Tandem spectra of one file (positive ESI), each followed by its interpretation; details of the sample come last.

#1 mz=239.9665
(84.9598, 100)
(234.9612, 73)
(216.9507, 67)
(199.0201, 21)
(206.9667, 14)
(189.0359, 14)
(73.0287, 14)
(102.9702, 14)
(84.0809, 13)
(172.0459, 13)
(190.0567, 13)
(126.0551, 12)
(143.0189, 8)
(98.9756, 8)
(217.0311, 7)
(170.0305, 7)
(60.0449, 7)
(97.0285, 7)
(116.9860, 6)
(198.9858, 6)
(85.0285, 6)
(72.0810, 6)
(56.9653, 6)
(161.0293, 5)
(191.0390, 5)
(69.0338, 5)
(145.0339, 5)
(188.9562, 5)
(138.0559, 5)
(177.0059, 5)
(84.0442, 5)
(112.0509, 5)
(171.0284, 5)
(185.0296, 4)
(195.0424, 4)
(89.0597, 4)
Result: Likely inorganic or metal-containing ion. This scan alone may not settle the call. Confidence 0.78. tR 18 s.

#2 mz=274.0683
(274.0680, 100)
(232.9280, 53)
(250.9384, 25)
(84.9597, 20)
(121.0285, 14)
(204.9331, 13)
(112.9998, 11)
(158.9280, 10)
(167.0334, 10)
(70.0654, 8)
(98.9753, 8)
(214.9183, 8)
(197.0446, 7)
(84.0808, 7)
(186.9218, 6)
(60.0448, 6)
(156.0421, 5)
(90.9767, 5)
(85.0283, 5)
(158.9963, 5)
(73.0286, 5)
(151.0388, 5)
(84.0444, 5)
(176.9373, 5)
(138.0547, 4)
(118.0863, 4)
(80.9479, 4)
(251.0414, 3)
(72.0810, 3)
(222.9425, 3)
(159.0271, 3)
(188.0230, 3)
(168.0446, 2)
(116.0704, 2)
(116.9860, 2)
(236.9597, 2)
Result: Best ion formula, uncertain: C9H17KNO6+. Another ion of the same compound would help confirm this. tR 17 s.

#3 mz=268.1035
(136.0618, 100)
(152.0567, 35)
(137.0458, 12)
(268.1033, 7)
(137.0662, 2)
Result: Tentatively Adenosine, Nc1ncnc2c1ncn2C1OC(CO)C(O)C1O (C10H13N5O4, [M+H]+). Likely class: Purine nucleosides. Confidence 0.68. tR 23 s.
Possible structures for C10H13N5O4 [M+H]+ (probability): Adenosine, Nc1ncnc2c1ncn2C1OC(CO)C(O)C1O (0.68); something else (0.32)
Fragment ions: 136.0618: C5H6N5+; 137.0458: C5H5N4O+; 152.0567: C5H6N5O+; 268.1033: C10H14N5O4+ precursor

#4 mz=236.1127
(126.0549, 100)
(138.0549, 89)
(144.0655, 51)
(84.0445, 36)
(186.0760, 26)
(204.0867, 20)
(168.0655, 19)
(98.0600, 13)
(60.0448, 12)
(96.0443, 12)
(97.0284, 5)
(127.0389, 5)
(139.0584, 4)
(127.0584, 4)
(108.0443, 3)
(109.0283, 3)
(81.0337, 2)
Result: Likely Methyl 2-acetamido-2-deoxy-glucopyranoside, COC1OC(CO)C(O)C(O)C1NC(C)=O or a close isomer (C9H17NO6, [M+H]+). Likely class: Organooxygen compounds. Confidence 0.84. tR 19 s.
Possible structures for C9H17NO6 [M+H]+ (probability): Methyl 2-acetamido-2-deoxy-glucopyranoside, COC1OC(CO)C(O)C(O)C1NC(C)=O (0.30); COC1OC(CO)C(O)C(NC(C)=O)C1O (0.04); COC1OC(C(O)CO)C(O)C1NC(C)=O (0.03); something else (0.63)
Fragment ions: 60.0448: C2H6NO+; 84.0445: C4H6NO+; 96.0443: C5H6NO+; 97.0284: C5H5O2+; 98.0600: C5H8NO+; 126.0549: C6H8NO2+; 127.0389: C6H7O3+; 138.0549: C7H8NO2+; 144.0655: C6H10NO3+; 168.0655: C8H10NO3+; 186.0760: C8H12NO4+; 204.0867: C8H14NO5+

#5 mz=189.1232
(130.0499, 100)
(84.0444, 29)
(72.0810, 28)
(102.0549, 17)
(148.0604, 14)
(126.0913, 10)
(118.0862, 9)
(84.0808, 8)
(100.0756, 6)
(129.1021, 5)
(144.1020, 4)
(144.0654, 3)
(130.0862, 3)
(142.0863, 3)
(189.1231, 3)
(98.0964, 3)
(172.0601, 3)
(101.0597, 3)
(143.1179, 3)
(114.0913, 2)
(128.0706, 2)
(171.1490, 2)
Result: Ion C8H17N2O3+, likely [M+H]+ of C8H16N2O3; structure open. Confidence 0.76. tR 20 s.
Fragment ions: 72.0810: C4H10N+; 84.0444: C4H6NO+; 84.0808: C5H10N+; 100.0756: C5H10NO+; 102.0549: C4H8NO2+; 118.0862: C5H12NO2+; 126.0913: C7H12NO+; 129.1021: C6H13N2O+; 130.0499: C5H8NO3+; 189.1231: C8H17N2O3+ precursor

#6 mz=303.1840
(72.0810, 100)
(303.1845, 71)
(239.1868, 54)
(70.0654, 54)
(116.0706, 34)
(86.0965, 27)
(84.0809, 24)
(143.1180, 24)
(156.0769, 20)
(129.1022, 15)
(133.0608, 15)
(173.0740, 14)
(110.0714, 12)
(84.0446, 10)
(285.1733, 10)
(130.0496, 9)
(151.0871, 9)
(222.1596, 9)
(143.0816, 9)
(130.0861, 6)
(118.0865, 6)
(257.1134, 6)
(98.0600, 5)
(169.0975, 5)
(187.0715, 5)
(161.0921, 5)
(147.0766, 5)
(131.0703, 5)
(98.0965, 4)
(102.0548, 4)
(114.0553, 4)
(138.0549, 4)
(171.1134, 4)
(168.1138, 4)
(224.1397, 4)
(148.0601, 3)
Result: Precursor loses H2O to 285.1733. Small ions: 156.0769 C6H10N3O2+, 143.1180 C7H15N2O+, 143.0816 C6H11N2O2+, 130.0861 C6H12NO2+, 129.1022 C6H13N2O+, 118.0865 C5H12NO2+, 116.0706 C5H10NO2+, 110.0714 C5H8N3+, 98.0600 C5H8NO+, 86.0965 C5H12N+, 84.0809 C5H10N+, 84.0446 C4H6NO+, 72.0810 C4H10N+, 70.0654 C4H8N+. Commonly read as 86.0965 (leucine or isoleucine immonium), 84.0809 (lysine or pipecolate immonium), 70.0654 (proline immonium), though other structures fit. tR 21 s.

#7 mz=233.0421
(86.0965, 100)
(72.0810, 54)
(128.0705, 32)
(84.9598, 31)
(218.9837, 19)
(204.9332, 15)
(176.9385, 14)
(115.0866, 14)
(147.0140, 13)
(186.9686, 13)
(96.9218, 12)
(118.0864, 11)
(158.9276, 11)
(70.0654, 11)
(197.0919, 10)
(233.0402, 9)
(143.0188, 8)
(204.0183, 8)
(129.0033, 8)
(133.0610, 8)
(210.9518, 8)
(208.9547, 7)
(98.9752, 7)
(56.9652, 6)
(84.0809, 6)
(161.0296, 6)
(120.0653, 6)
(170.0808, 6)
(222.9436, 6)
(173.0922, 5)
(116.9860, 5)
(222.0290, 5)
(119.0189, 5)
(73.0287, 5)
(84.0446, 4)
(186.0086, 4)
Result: Small ions: 128.0705 C6H10NO2+, 84.0809 C5H10N+, 72.0810 C4H10N+, 70.0654 C4H8N+. tR 17 s.

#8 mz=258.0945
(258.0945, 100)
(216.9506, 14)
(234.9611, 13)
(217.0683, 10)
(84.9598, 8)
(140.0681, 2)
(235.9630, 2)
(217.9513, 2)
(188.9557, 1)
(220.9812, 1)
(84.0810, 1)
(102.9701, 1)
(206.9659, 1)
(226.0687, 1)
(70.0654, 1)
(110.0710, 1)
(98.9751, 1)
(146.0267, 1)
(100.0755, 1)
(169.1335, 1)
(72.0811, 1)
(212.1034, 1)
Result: Best ion formula, uncertain: C9H17NNaO6+. Another ion of the same compound would help confirm this. tR 18 s.

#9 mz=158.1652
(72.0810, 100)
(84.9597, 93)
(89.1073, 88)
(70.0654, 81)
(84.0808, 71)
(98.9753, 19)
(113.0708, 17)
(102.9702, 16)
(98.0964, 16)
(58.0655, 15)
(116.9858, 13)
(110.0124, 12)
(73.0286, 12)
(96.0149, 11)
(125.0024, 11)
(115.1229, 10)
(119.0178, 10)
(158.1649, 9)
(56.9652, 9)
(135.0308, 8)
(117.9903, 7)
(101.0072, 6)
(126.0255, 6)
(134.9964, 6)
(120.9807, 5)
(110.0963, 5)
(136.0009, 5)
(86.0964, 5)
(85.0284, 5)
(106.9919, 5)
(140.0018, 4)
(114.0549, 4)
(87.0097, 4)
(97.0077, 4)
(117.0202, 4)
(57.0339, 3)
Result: Ion C8H20N3+, likely [M+H]+ of C8H19N3; structure open. Likely class: Organonitrogen compounds. Confidence 0.80. tR 18 s.
Possible structures for C8H19N3 [M+H]+ (probability): NCC=CCNCCCCN (in silico) (0.12); N'-[3-(aziridin-1-yl)propyl]propane-1,3-diamine, NCCCNCCCN1CC1 (0.04); something else (0.84)
Fragment ions: 58.0655: C3H8N+; 70.0654: C4H8N+; 72.0810: C4H10N+; 84.0808: C5H10N+; 86.0964: C5H12N+; 89.1073: C4H13N2+; 98.0964: C6H12N+; 115.1229: C6H15N2+; 158.1649: C8H20N3+ precursor

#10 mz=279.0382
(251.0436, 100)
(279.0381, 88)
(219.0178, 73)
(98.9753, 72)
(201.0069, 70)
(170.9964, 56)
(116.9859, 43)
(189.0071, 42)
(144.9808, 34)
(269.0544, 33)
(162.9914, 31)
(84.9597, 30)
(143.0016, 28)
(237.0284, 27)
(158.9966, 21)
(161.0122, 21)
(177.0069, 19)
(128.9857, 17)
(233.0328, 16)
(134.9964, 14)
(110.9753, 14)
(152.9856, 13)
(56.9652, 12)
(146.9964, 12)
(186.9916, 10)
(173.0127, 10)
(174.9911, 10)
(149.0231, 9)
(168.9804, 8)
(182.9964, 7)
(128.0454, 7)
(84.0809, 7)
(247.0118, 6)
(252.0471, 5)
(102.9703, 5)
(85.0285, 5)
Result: Probably not a sample metabolite as such: calcium adduct ion, CaC8H15O8+. Confidence 0.87. tR 19 s.

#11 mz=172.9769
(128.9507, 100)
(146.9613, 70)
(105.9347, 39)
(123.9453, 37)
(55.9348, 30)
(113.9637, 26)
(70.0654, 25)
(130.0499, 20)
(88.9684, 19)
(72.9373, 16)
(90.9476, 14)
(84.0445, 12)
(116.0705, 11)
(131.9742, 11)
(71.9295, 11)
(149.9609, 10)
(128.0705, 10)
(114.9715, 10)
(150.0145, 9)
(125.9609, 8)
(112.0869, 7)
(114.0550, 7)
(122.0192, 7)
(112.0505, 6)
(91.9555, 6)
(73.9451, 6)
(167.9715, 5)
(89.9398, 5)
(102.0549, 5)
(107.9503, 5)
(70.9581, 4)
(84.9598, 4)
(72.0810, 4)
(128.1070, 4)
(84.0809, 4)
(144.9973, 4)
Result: Likely inorganic or metal-containing ion. Confidence 0.80. tR 20 s.

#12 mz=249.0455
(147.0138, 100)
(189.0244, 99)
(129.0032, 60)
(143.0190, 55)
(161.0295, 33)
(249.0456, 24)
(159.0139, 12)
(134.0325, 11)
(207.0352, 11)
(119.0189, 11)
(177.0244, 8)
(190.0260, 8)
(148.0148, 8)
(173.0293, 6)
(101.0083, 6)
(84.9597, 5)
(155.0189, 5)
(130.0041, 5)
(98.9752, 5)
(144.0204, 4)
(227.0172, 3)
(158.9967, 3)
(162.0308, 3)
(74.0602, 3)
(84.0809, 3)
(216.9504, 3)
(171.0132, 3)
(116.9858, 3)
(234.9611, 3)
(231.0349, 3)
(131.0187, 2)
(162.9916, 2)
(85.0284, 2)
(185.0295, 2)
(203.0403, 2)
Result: Precursor loses C2H2O to 207.0352, C2H4O2 to 189.0244. tR 18 s.

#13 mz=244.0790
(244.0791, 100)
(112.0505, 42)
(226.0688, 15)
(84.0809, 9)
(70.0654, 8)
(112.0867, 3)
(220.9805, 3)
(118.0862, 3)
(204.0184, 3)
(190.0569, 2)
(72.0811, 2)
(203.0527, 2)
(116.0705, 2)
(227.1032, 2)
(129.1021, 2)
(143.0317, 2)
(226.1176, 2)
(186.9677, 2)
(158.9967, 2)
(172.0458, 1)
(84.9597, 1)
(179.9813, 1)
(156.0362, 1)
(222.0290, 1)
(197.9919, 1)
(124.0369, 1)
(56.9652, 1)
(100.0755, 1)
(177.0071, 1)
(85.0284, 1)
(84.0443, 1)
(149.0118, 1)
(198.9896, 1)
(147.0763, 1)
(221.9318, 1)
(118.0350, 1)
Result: The ion is C8H15NNaO6+. This scan alone may not settle the call. tR 18 s.

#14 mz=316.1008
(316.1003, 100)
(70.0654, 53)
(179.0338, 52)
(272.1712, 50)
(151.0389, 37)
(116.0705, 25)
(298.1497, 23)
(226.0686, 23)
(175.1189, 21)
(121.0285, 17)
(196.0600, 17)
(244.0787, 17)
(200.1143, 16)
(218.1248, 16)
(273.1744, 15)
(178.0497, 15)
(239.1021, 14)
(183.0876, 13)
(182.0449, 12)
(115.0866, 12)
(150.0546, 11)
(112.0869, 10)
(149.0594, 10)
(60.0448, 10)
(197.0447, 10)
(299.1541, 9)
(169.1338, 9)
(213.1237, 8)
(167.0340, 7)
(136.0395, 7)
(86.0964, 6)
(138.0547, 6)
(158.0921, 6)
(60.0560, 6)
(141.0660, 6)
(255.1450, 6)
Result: Tentatively N-Acetylmuramic Acid, CC(=O)NC1C(O)OC(CO)C(O)C1OC(C)C(=O)O (C11H19NO8, [M+Na]+). Confidence 0.58. tR 23 s.
Possible structures for C11H19NO8 [M+Na]+ (probability): N-Acetylmuramic Acid, CC(=O)NC1C(O)OC(CO)C(O)C1OC(C)C(=O)O (0.80); something else (0.20)
Fragment ions: 60.0448: C2H6NO+; 70.0654: C4H8N+; 86.0964: C5H12N+; 116.0705: C5H10NO2+; 121.0285: C7H5O2+; 136.0395: C7H6NO2+; 138.0547: C7H8NO2+; 149.0594: C9H9O2+; 150.0546: C8H8NO2+; 151.0389: C8H7O3+; 167.0340: C8H7O4+; 178.0497: C9H8NO3+; 179.0338: C9H7O4+; 182.0449: C8H8NO4+; 196.0600: C9H10NO4+; 197.0447: C9H9O5+; 226.0686: C8H13NNaO5+; 244.0787: C8H15NNaO6+; 316.1003: C11H19NNaO8+ precursor

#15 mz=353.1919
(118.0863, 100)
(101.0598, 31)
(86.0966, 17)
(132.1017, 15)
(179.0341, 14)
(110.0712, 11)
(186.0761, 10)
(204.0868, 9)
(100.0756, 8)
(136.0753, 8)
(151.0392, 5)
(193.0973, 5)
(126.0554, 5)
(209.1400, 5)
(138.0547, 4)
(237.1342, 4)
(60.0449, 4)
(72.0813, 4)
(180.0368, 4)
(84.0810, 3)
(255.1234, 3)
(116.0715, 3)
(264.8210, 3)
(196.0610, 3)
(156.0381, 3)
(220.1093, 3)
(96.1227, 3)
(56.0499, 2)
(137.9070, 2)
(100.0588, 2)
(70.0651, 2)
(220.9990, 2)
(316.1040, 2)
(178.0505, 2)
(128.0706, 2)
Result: Tentative formulas, best first: C14H29N2O8+ 0.36. Small ions: 132.1017 C6H14NO2+, 126.0554 C6H8NO2+, 118.0863 C5H12NO2+, 110.0712 C5H8N3+, 101.0598 C5H9O2+, 100.0756 C5H10NO+, 86.0966 C5H12N+. Commonly read as 86.0966 (leucine or isoleucine immonium), though other structures fit. tR 22 s.

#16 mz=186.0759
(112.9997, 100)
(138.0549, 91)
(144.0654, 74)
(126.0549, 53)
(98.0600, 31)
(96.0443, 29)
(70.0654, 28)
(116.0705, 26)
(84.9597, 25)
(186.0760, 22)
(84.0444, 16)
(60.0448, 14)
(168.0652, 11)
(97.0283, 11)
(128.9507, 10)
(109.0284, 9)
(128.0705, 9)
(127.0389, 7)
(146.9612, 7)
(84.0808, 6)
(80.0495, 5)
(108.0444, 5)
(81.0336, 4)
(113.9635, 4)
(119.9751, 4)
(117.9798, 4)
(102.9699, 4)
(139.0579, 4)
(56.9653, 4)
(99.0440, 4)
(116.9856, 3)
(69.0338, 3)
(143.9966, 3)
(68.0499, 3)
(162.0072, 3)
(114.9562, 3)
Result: The ion is C8H12NO4+. May be an in-source fragment. Confidence 1.00. tR 20 s.
Fragment ions: 60.0448: C2H6NO+; 70.0654: C4H8N+; 80.0495: C5H6N+; 81.0336: C5H5O+; 84.0444: C4H6NO+; 84.0808: C5H10N+; 96.0443: C5H6NO+; 97.0283: C5H5O2+; 98.0600: C5H8NO+; 108.0444: C6H6NO+; 109.0284: C6H5O2+; 116.0705: C5H10NO2+; 126.0549: C6H8NO2+; 127.0389: C6H7O3+; 128.0705: C6H10NO2+; 138.0549: C7H8NO2+; 144.0654: C6H10NO3+; 168.0652: C8H10NO3+; 186.0760: C8H12NO4+ precursor

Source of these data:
Source: Mus musculus
MS platform: Q Exactive
Study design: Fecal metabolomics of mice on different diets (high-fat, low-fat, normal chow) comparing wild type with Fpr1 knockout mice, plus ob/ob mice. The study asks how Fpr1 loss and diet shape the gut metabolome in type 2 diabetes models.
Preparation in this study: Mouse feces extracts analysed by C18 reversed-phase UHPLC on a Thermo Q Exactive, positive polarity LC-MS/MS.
Sample: genotype: Fpr1 knockout; medium: low-fat diet; material: feces
Data set: SEED - Fpr1
MassIVE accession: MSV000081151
